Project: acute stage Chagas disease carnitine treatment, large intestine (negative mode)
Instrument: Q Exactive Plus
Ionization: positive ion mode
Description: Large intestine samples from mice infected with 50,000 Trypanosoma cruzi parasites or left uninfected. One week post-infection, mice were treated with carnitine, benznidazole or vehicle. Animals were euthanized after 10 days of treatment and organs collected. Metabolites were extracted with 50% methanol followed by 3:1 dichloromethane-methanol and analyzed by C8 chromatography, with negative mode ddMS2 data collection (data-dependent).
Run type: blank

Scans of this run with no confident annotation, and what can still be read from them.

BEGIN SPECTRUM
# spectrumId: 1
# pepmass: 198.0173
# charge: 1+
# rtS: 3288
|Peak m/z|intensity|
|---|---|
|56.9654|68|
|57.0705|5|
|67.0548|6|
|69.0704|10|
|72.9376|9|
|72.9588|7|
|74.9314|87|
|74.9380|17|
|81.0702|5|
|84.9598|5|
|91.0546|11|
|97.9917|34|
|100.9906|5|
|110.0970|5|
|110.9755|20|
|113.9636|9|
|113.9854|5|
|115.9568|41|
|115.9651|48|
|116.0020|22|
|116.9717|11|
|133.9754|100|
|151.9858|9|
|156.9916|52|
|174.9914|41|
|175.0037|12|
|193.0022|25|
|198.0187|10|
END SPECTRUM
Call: Probably not a sample metabolite as such: calcium adduct ion, CaC5H11O4Na+.

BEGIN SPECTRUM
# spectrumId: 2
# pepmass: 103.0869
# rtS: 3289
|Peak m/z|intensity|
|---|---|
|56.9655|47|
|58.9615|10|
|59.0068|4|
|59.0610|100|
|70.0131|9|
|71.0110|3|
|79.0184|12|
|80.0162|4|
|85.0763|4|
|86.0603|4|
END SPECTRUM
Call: Tentative composition C4H11N2O+. Another ion of the same compound would help confirm this.
Fragment ions: m/z 59.0610 C2H7N2+; m/z 85.0763 C4H9N2+

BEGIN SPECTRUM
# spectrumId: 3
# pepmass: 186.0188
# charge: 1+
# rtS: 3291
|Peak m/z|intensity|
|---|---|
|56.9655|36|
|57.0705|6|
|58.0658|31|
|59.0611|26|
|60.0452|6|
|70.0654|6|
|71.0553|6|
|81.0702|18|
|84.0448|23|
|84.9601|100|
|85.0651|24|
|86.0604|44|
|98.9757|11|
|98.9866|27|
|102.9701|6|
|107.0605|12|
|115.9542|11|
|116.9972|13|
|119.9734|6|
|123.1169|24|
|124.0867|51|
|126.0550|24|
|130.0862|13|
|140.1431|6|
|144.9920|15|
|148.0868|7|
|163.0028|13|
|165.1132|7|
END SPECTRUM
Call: Small ions: 107.0605 C6H7N2+.
